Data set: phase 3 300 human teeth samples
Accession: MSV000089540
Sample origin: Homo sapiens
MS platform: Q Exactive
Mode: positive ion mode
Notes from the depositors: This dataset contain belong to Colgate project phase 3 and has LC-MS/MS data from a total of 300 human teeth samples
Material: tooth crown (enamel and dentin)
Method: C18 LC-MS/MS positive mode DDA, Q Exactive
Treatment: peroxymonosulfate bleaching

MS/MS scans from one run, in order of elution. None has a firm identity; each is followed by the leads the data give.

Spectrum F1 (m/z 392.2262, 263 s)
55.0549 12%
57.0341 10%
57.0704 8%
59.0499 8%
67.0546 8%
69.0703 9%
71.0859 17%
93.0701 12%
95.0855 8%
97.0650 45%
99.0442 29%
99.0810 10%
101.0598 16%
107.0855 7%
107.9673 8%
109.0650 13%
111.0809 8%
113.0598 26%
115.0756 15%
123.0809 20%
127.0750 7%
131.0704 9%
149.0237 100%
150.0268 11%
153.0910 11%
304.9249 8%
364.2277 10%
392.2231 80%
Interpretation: Formula candidates: C22H34NO3S+ (score 0.73, explains 92%). If right, neutral C22H33NO3S, [M+H]+. Assuming C22H34NO3S+: fragment formulas: 153.0910 C9H13O2+, 149.0237 C8H5O3+, 131.0704 C6H11O3+, 127.0750 C7H11O2+, 115.0756 C6H11O2+, 113.0598 C6H9O2+, 111.0809 C7H11O+, 109.0650 C7H9O+, 107.0855 C8H11+, 101.0598 C5H9O2+, 99.0810 C6H11O+, 99.0442 C5H7O2+, 97.0650 C6H9O+, 95.0855 C7H11+, 93.0701 C7H9+, 71.0859 C5H11+, 69.0703 C5H9+, 67.0546 C5H7+, 59.0499 C3H7O+, 57.0704 C4H9+, 57.0341 C3H5O+, 55.0549 C4H7+.

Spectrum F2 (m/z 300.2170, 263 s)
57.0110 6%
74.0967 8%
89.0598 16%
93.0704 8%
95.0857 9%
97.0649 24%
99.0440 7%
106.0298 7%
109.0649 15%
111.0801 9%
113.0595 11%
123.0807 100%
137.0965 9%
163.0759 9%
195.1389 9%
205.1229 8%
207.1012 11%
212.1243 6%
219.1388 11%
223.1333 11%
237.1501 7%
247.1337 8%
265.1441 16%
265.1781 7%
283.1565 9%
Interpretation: Tentative composition C16H30NO4+. Estimated probability 0.85.
Assigned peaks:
  m/z 93.0704 C7H9+
  m/z 95.0857 C7H11+
  m/z 97.0649 C6H9O+
  m/z 99.0440 C5H7O2+
  m/z 109.0649 C7H9O+ loss of C9H21NO3
  m/z 111.0801 C7H11O+ loss of C9H19NO3
  m/z 113.0595 C6H9O2+ loss of C10H21NO2
  m/z 137.0965 C9H13O+ loss of C7H17NO3
  m/z 163.0759 C10H11O2+ loss of C6H19NO2
  m/z 195.1389 C12H19O2+ loss of C4H11NO2
  m/z 205.1229 C13H17O2+ loss of C3H13NO2
  m/z 219.1388 C14H19O2+ loss of C2H11NO2
  m/z 223.1333 C13H19O3+ loss of C3H11NO
  m/z 237.1501 C14H21O3+ loss of C2H9NO

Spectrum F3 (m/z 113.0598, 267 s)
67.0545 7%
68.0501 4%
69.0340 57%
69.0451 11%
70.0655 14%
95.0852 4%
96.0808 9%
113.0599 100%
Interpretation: Mass differences fit CH2O2 to 67.0545. Low-mass fragments fit 69.0451 C3H5N2+, 69.0340 C4H5O+, 68.0501 C4H6N+, 67.0545 C5H7+.

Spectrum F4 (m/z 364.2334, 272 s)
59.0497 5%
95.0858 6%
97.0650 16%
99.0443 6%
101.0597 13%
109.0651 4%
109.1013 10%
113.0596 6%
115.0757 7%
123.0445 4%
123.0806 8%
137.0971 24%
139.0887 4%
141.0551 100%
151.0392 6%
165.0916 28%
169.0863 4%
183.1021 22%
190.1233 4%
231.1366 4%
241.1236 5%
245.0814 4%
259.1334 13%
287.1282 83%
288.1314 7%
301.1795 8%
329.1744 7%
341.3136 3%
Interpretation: Tentative composition C17H34NO7+. Estimated probability 0.71.
Assigned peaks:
  m/z 59.0497 C3H7O+
  m/z 95.0858 C7H11+
  m/z 97.0650 C6H9O+
  m/z 99.0443 C5H7O2+
  m/z 101.0597 C5H9O2+
  m/z 109.1013 C8H13+
  m/z 113.0596 C6H9O2+
  m/z 115.0757 C6H11O2+
  m/z 137.0971 C9H13O+
  m/z 141.0551 C7H9O3+
  m/z 151.0392 C8H7O3+
  m/z 165.0916 C10H13O2+ loss of C7H21NO5
  m/z 169.0863 C9H13O3+ loss of C8H21NO4
  m/z 183.1021 C10H15O3+ loss of C7H19NO4

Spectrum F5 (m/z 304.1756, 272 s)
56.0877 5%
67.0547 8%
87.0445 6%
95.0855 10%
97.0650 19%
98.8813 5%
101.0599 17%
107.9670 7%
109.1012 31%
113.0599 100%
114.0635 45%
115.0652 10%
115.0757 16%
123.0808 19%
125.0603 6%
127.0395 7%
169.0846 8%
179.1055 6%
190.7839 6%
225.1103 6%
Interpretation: C14H26NO6+; most likely C14H22O6 as [M+NH4]+. No structure assigned. A better scan would help confirm this. Estimated probability 0.86.
Assigned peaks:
  m/z 67.0547 C5H7+
  m/z 87.0445 C4H7O2+
  m/z 95.0855 C7H11+
  m/z 97.0650 C6H9O+
  m/z 101.0599 C5H9O2+
  m/z 109.1012 C8H13+ loss of C6H13NO6
  m/z 113.0599 C6H9O2+ loss of C8H17NO4
  m/z 115.0757 C6H11O2+ loss of C8H15NO4
  m/z 125.0603 C7H9O2+ loss of C7H17NO4
  m/z 127.0395 C6H7O3+ loss of C8H19NO3

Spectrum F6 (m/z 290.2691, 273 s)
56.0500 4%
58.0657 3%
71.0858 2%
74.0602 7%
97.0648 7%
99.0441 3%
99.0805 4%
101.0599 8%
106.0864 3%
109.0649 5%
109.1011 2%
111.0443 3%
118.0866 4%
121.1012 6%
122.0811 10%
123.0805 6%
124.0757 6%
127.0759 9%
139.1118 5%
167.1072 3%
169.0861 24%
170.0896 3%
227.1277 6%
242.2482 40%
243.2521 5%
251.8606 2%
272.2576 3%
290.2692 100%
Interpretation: C16H36NO3+; most likely C16H35NO3 as [M+H]+. No structure assigned. Estimated probability 0.85.
Assigned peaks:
  m/z 56.0500 C3H6N+
  m/z 58.0657 C3H8N+
  m/z 71.0858 C5H11+
  m/z 74.0602 C3H8NO+
  m/z 97.0648 C6H9O+ loss of C10H27NO2
  m/z 99.0441 C5H7O2+ loss of C11H29NO
  m/z 99.0805 C6H11O+ loss of C10H25NO2
  m/z 101.0599 C5H9O2+ loss of C11H27NO
  m/z 106.0864 C4H12NO2+ loss of C12H24O
  m/z 109.0649 C7H9O+ loss of C9H27NO2
  m/z 109.1011 C8H13+ loss of C8H23NO3
  m/z 118.0866 C5H12NO2+ loss of C11H24O
  m/z 121.1012 C9H13+ loss of C7H23NO3
  m/z 122.0811 C4H12NO3+ loss of C12H24
  m/z 127.0759 C7H11O2+ loss of C9H25NO
  m/z 139.1118 C9H15O+ loss of C7H21NO2
  m/z 242.2482 C15H32NO+ loss of CH4O2
  m/z 272.2576 C16H34NO2+ loss of H2O
  m/z 290.2692 C16H36NO3+ precursor
Chance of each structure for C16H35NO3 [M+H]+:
  N,N-bis(2-hydroxyethyl)dodecan-1-amine oxide, CCCCCCCCCCCC[N+]([O-])(CCO)CCO: 0.21
  other: 0.79

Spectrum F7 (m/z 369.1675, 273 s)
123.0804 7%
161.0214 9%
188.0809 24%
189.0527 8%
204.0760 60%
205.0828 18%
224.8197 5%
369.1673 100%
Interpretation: C20H26NaO5+; most likely C20H26O5 as [M+Na]+. No structure assigned. Estimated probability 0.85.
Assigned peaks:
  m/z 161.0214 C7H6NaO3+
  m/z 188.0809 C10H13NaO2+•
  m/z 189.0527 C9H10NaO3+ loss of C11H16O2
  m/z 204.0760 C10H13NaO3+•
  m/z 369.1673 C20H26NaO5+ precursor

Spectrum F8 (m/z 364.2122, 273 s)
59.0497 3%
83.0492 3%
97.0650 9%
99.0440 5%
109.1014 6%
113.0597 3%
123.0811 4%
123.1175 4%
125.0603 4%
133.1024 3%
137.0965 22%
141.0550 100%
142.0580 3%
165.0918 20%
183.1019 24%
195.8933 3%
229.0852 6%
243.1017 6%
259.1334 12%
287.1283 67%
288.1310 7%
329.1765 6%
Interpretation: C20H30NO5+; most likely C20H26O5 as [M+NH4]+. No structure assigned. Estimated probability 0.76.
Assigned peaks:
  m/z 97.0650 C6H9O+
  m/z 99.0440 C5H7O2+
  m/z 109.1014 C8H13+
  m/z 125.0603 C7H9O2+
  m/z 137.0965 C9H13O+
  m/z 141.0550 C7H9O3+
  m/z 165.0918 C10H13O2+ loss of C10H17NO3
  m/z 183.1019 C10H15O3+ loss of C10H15NO2
  m/z 259.1334 C16H19O3+ loss of C4H11NO2
  m/z 287.1283 C17H19O4+ loss of C3H11NO
  m/z 329.1765 C20H25O4+ loss of H2O + NH3

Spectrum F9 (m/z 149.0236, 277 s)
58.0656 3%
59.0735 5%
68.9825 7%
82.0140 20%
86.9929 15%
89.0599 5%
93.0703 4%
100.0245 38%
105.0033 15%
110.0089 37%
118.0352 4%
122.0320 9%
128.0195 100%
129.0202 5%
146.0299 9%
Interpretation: The ion is C8H5O3+. A better scan would help confirm this. Some main peaks are unassigned, so the spectrum may be mixed.

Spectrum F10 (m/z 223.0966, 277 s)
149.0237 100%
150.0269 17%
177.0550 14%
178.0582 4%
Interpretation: Likely Diethyl phthalate, CCOC(=O)c1ccccc1C(=O)OCC (C12H14O4, [M+H]+). Estimated probability 0.86.
Assigned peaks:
  m/z 149.0237 C8H5O3+ loss of C4H10O
  m/z 177.0550 C10H9O3+ loss of C2H6O
Chance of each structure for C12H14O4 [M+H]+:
  Diethyl phthalate, CCOC(=O)c1ccccc1C(=O)OCC: 0.86
  other: 0.14

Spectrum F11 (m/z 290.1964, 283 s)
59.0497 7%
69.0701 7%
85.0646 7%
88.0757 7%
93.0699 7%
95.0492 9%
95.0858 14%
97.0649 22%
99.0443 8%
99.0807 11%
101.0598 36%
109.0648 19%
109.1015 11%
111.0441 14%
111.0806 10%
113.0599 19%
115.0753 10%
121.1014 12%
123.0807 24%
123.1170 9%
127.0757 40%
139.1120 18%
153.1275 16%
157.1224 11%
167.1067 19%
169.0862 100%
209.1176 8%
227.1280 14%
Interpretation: C14H28NO5+; most likely C14H24O5 as [M+NH4]+. No structure assigned. Estimated probability 0.89.
Assigned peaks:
  m/z 59.0497 C3H7O+
  m/z 69.0701 C5H9+
  m/z 85.0646 C5H9O+
  m/z 93.0699 C7H9+ loss of C7H19NO5
  m/z 95.0492 C6H7O+ loss of C8H21NO4
  m/z 95.0858 C7H11+ loss of C7H17NO5
  m/z 97.0649 C6H9O+ loss of C8H19NO4
  m/z 99.0443 C5H7O2+ loss of C9H21NO3
  m/z 99.0807 C6H11O+ loss of C8H17NO4
  m/z 101.0598 C5H9O2+ loss of C9H19NO3
  m/z 109.0648 C7H9O+ loss of C7H19NO4
  m/z 109.1015 C8H13+ loss of C6H15NO5
  m/z 111.0441 C6H7O2+ loss of C8H21NO3
  m/z 111.0806 C7H11O+ loss of C7H17NO4
  m/z 113.0599 C6H9O2+ loss of C8H19NO3
  m/z 115.0753 C6H11O2+ loss of C8H17NO3
  m/z 121.1014 C9H13+ loss of C5H15NO5
  m/z 123.1170 C9H15+ loss of C5H13NO5
  m/z 127.0757 C7H11O2+ loss of C7H17NO3
  m/z 139.1120 C9H15O+ loss of C5H13NO4
  m/z 153.1275 C10H17O+ loss of C4H11NO4
  m/z 157.1224 C9H17O2+ loss of C5H11NO3
  m/z 209.1176 C12H17O3+ loss of C2H11NO2
  m/z 227.1280 C12H19O4+ loss of C2H9NO

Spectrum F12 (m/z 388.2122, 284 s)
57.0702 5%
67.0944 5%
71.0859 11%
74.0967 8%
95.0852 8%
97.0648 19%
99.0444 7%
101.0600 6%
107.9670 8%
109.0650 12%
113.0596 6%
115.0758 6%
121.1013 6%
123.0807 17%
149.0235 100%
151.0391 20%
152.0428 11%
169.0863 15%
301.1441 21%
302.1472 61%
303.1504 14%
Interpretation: Tentative composition C22H30NO5+. A better scan would help confirm this. Estimated probability 0.78.
Assigned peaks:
  m/z 57.0702 C4H9+
  m/z 71.0859 C5H11+
  m/z 74.0967 C4H12N+
  m/z 95.0852 C7H11+
  m/z 97.0648 C6H9O+
  m/z 99.0444 C5H7O2+
  m/z 101.0600 C5H9O2+
  m/z 109.0650 C7H9O+
  m/z 113.0596 C6H9O2+
  m/z 115.0758 C6H11O2+
  m/z 121.1013 C9H13+
  m/z 149.0235 C8H5O3+
  m/z 151.0391 C8H7O3+
  m/z 169.0863 C9H13O3+
  m/z 301.1441 C18H21O4+ loss of C4H9NO

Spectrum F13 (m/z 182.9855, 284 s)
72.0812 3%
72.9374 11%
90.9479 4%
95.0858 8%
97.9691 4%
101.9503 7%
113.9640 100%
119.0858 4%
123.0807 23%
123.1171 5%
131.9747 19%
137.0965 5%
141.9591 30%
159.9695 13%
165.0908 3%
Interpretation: Likely iron adduct ion: FeC5H7N2O2+. Estimated probability 0.75.

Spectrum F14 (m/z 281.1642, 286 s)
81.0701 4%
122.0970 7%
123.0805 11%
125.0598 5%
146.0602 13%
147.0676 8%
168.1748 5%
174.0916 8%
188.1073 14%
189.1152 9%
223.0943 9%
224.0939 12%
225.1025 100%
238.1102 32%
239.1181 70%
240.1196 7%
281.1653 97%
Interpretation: Tentative composition C18H21N2O+. Estimated probability 0.73.
Assigned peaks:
  m/z 81.0701 C6H9+
  m/z 122.0970 C8H12N+ loss of C10H9NO
  m/z 146.0602 C9H8NO+ loss of C9H13N
  m/z 174.0916 C11H12NO+ loss of C7H9N
  m/z 188.1073 C12H14NO+ loss of C6H7N
  m/z 224.0939 C14H12N2O+•
  m/z 225.1025 C14H13N2O+ loss of C4H8
  m/z 238.1102 C15H14N2O+•
  m/z 239.1181 C15H15N2O+ loss of C3H6
  m/z 281.1653 C18H21N2O+ precursor

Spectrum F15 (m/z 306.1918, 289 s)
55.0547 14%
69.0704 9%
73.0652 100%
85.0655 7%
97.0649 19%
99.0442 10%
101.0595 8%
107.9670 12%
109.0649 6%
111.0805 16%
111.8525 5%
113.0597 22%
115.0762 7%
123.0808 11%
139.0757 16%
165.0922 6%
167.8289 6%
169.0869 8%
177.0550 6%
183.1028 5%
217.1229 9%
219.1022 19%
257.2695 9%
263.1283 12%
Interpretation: C14H28NO6+; most likely C14H24O6 as [M+NH4]+. No structure assigned. Estimated probability 0.79.
Assigned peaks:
  m/z 55.0547 C4H7+
  m/z 69.0704 C5H9+
  m/z 73.0652 C4H9O+
  m/z 85.0655 C5H9O+
  m/z 97.0649 C6H9O+
  m/z 99.0442 C5H7O2+
  m/z 101.0595 C5H9O2+
  m/z 109.0649 C7H9O+ loss of C7H19NO5
  m/z 111.0805 C7H11O+ loss of C7H17NO5
  m/z 113.0597 C6H9O2+ loss of C8H19NO4
  m/z 115.0762 C6H11O2+ loss of C8H17NO4
  m/z 139.0757 C8H11O2+ loss of C6H17NO4
  m/z 165.0922 C10H13O2+ loss of C4H15NO4
  m/z 217.1229 C14H17O2+ loss of H11NO4

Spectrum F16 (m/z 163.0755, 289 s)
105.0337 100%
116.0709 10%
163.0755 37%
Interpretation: C10H11O2+; most likely C10H10O2 as [M+H]+. No structure assigned. Estimated probability 0.86.
Assigned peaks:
  m/z 105.0337 C7H5O+ loss of C3H6O
  m/z 163.0755 C10H11O2+ precursor
Chance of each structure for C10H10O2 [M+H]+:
  Benzoylacetone, CC(=O)CC(=O)c1ccccc1: 0.35
  1-hexa-1,3,5-triynoxybutan-2-ol, C#CC#CC#COCC(O)CC: 0.16
  1-(7-methoxycyclohepta-1,3,4,6-tetraen-1-yl)ethanone, COC1=CC=C=CC=C1C(C)=O: 0.11
  Allyl benzoate, C=CCOC(=O)c1ccccc1: 0.09
  other: 0.29

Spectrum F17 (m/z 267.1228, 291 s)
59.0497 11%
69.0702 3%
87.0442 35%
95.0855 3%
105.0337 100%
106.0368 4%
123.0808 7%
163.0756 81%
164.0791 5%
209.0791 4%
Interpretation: Tentative composition C15H15N4O+. The call may need more than this one scan.

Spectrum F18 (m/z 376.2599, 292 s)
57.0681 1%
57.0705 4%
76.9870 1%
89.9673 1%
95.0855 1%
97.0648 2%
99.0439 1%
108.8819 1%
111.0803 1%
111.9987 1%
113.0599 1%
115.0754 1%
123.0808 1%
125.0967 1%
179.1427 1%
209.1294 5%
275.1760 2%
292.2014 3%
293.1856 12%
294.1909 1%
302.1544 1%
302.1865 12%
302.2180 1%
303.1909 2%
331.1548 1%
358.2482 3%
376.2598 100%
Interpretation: Likely CC(C)(C)C(=O)Nc1cc(NC(=O)C(C)(C)C)cc(NC(=O)C(C)(C)C)c1 (C21H33N3O3, [M+H]+). Estimated probability 0.73.
Assigned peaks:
  m/z 57.0705 C4H9+ from *C(C)(C)C
  m/z 95.0855 C7H11+
  m/z 97.0648 C6H9O+
  m/z 99.0439 C5H7O2+
  m/z 111.0803 C7H11O+
  m/z 113.0599 C6H9O2+
  m/z 115.0754 C6H11O2+
  m/z 125.0967 C8H13O+
  m/z 179.1427 C12H19O+ loss of C9H15N3O2
  m/z 209.1294 C11H17N2O2+ loss of C10H17NO
  m/z 275.1760 C16H23N2O2+ from *c1cc(NC(=O)C(C)(C)C)cc(NC(=O)C(C)(C)C)c1
  m/z 292.2014 C16H26N3O2+ from *Nc1cc(NC(=O)C(C)(C)C)cc(NC(=O)C(C)(C)C)c1
  m/z 293.1856 C16H25N2O3+ loss of C5H9N
  m/z 302.1865 C17H24N3O2+ loss of C4H10O
  m/z 358.2482 C21H32N3O2+ loss of H2O
  m/z 376.2598 C21H34N3O3+ precursor
Chance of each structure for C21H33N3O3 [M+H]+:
  CC(C)(C)C(=O)Nc1cc(NC(=O)C(C)(C)C)cc(NC(=O)C(C)(C)C)c1: 0.73
  other: 0.27

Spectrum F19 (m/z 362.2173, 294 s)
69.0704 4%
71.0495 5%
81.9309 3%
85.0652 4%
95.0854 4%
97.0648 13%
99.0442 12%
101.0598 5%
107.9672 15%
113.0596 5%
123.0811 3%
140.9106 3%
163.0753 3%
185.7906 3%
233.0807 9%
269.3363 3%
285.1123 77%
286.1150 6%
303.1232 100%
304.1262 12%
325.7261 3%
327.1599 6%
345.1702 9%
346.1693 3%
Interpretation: The ion is C17H32NO7+. A better scan would help confirm this. Some main peaks are unassigned, so the spectrum may be mixed.
